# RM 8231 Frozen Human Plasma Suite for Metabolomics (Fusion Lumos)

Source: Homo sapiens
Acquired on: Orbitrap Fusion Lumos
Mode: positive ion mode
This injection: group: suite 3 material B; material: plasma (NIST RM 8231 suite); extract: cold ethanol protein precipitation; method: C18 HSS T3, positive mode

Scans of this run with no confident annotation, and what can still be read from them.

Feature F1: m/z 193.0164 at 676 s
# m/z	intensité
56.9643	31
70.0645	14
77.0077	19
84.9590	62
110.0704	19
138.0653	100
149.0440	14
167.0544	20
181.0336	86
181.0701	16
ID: Reads as calcium adduct ion (CaC8H9O3+). A better scan would help confirm this.

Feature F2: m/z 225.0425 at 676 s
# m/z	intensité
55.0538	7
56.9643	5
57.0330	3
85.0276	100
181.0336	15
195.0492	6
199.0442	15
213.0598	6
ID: Reads as calcium adduct ion (CaC9H13O4+). A better scan would help confirm this.

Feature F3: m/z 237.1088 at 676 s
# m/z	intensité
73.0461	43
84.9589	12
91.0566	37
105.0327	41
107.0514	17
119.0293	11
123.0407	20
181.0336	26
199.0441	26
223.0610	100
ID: Likely siloxane background ion.

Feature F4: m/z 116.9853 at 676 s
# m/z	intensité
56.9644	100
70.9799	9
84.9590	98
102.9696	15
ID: Likely inorganic or metal-containing ion.

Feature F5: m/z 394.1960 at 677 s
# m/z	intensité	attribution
72.0801	32	C4H10N+
86.0956	35	C5H12N+
120.0799	73	C8H10N+
130.0645	10	C9H8N+
175.0856	24	C10H11N2O+
190.0853	10	C11H12NO2+
206.9290	6
217.0968	6
235.1067	100	C12H15N2O3+
300.9709	8
ID: C19H28N3O6+; most likely C19H27N3O6 as [M+H]+. No structure assigned. Class: Polypeptides.
Candidates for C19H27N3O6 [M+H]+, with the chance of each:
- 30% Asp-Phe-Leu, CC(C)CC(NC(=O)C(Cc1ccccc1)NC(=O)C(N)CC(=O)O)C(=O)O
- 18% Asp-Phe-Ile, CCC(C)C(NC(=O)C(Cc1ccccc1)NC(=O)C(N)CC(=O)O)C(=O)O
- 52% not listed

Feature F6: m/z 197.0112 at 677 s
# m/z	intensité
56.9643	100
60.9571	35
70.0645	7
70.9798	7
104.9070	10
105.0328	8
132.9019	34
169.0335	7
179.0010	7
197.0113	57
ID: Reads as calcium adduct ion (CaC7H9O4+).

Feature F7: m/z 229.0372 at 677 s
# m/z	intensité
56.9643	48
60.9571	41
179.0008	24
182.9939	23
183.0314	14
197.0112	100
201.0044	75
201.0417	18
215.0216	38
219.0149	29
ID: Losses from the precursor: CO to 201.0417, C2H4 to 201.0044, CH4O to 197.0112, C2H6O to 182.9939. Formula: undetermined. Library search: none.

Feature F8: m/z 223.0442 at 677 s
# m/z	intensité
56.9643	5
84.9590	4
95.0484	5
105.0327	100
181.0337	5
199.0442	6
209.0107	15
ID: Candidate ion formulas, none certain: C7H11O8+ 0.34. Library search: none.

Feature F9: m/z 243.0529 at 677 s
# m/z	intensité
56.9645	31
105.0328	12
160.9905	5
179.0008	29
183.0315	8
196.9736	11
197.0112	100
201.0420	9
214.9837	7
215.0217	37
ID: Likely metal adduct ion.

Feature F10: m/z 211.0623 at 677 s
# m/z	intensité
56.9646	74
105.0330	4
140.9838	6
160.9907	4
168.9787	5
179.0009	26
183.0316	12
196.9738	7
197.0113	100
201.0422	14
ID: Reads as calcium adduct ion (CaC7H13N3O2+).

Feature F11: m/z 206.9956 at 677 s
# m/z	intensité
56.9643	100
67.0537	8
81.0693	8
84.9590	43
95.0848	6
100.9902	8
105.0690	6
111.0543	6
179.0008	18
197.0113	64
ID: Reads as calcium adduct ion (CaC8H7O4+).

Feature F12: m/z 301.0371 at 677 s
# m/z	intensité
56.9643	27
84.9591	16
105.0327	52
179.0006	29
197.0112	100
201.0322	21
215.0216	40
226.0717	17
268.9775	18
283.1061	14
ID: Formula: undetermined. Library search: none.

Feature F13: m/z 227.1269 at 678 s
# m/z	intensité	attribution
55.0538	8	C4H7+
56.9643	5
57.0331	4
85.0277	100	C4H5O2+
181.0336	11
195.0492	4
199.0441	11
213.0598	4
ID: C12H19O4+; most likely C12H18O4 as [M+H]+. No structure assigned.

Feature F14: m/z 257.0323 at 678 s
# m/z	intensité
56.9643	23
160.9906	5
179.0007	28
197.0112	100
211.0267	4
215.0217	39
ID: Likely metal adduct ion.

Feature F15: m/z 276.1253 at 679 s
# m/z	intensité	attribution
56.0490	55	C3H6N+
86.0051	59	C3H4NS+
86.9892	42	C3H3OS+
93.0691	60	C7H9+
97.0098	60	C5H5S+
132.0103	71	C4H6NO2S+
154.1214	75	C9H16NO+
212.1091	100	C11H18NOS+
230.1194	46	C11H20NO2S+
276.1252	85	precursor
ID: [M+H]+ of C12H21NO4S; best candidate, uncertain: 2-(7-carboxyheptyl)-1,3-thiazolidine-4-carboxylic acid, O=C(O)CCCCCCCC1NC(C(=O)O)CS1. Class: Carboxylic acids and derivatives.
Candidates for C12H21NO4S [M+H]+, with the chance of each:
- 68% 2-(7-carboxyheptyl)-1,3-thiazolidine-4-carboxylic acid, O=C(O)CCCCCCCC1NC(C(=O)O)CS1
- 32% not listed

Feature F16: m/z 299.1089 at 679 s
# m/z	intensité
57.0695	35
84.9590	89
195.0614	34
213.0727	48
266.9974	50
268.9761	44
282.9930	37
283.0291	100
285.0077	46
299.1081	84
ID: Ion formula probably C12H20NaO7+. This spectrum alone may not be enough to confirm it.

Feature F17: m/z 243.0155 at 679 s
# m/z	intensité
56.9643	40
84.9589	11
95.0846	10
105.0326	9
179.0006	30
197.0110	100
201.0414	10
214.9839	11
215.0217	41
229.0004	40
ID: Losses from the precursor: C2H4 to 214.9839. Formula: undetermined. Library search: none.

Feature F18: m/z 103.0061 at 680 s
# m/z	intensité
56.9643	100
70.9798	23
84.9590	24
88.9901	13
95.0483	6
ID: Likely inorganic or metal-containing ion.

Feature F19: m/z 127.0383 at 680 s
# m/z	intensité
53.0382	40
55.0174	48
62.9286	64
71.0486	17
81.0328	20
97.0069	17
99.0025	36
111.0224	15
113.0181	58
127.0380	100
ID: Ion formula probably C6H7O3+.

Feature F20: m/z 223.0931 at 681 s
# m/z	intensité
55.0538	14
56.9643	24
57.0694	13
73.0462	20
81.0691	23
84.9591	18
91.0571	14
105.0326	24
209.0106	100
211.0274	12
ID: C10H16NaO4+; most likely C10H16O4 as [M+Na]+. No structure assigned. Much of the strong signal is not assigned to this ion.

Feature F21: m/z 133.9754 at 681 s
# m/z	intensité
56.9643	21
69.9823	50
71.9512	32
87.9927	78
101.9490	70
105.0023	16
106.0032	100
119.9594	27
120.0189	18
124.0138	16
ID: Losses from the precursor: CH4O to 101.9490. Formula: undetermined. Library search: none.

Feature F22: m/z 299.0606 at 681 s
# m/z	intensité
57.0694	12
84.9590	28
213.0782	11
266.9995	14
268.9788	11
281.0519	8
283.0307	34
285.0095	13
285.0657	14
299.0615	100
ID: Low-mass fragments fit 57.0694 C4H9+. Formula: undetermined. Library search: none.

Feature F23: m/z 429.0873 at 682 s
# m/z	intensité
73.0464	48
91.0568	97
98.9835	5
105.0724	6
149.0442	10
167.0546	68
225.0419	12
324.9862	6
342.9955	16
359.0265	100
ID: Likely siloxane background ion.

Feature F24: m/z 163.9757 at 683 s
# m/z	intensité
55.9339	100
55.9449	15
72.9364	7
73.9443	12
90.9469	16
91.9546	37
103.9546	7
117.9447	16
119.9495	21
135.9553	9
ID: Likely inorganic or metal-containing ion.

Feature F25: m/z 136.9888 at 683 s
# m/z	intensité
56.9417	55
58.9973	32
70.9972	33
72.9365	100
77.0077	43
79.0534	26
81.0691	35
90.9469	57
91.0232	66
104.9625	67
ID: Reads as iron adduct ion (FeC2H9O3+).

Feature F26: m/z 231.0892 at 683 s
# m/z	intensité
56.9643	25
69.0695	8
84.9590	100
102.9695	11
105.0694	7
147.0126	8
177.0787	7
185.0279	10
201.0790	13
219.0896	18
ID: Reads as calcium adduct ion (CaC9H19O4+).

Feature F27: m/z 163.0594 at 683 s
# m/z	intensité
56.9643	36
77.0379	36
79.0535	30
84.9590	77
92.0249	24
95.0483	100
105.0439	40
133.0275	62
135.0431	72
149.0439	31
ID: Ion formula probably C6H11O5+.

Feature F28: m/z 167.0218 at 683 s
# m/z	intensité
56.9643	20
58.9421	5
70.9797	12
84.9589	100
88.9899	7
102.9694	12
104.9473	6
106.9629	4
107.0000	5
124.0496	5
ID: Likely inorganic or metal-containing ion.

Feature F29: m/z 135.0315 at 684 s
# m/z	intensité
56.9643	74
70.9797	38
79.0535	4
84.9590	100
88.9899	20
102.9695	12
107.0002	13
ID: Losses from the precursor: C2H4 to 107.0002, C2H6O to 88.9899. Formula: undetermined. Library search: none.

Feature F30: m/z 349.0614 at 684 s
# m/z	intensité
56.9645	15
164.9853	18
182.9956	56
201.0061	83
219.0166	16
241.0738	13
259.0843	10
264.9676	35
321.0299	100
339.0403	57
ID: Likely metal adduct ion.

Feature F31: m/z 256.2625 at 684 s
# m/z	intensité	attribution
57.0693	22	C4H9+
71.0848	6	C5H11+
74.0594	5	C3H8NO+
84.9588	6
88.0749	22	C4H10NO+
102.0903	11	C5H12NO+
116.1057	5	C6H14NO+
197.0111	7
229.0005	5
256.2623	100	precursor
ID: [M+H]+ of C16H33NO; probably Palmitamide, CCCCCCCCCCCCCCCC(N)=O or a near isomer. Class: Fatty Acyls.
Candidates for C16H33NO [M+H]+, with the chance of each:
- 43% Palmitamide, CCCCCCCCCCCCCCCC(N)=O
- 57% not listed

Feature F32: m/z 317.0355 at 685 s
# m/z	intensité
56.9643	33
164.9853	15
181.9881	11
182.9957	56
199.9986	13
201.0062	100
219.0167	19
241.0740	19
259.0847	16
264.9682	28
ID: Reads as calcium adduct ion (CaC11H17O6S+).

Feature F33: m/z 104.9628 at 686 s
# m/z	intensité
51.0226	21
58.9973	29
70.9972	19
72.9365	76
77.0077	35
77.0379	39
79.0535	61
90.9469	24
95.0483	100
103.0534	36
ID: Losses from the precursor: CH4O to 72.9365. Formula: undetermined. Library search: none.

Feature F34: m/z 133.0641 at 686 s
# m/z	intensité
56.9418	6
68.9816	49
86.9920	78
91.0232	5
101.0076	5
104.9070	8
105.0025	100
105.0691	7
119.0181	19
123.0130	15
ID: The ion is C9H9O+. May be an in-source fragment. Much of the strong signal is not assigned to this ion.
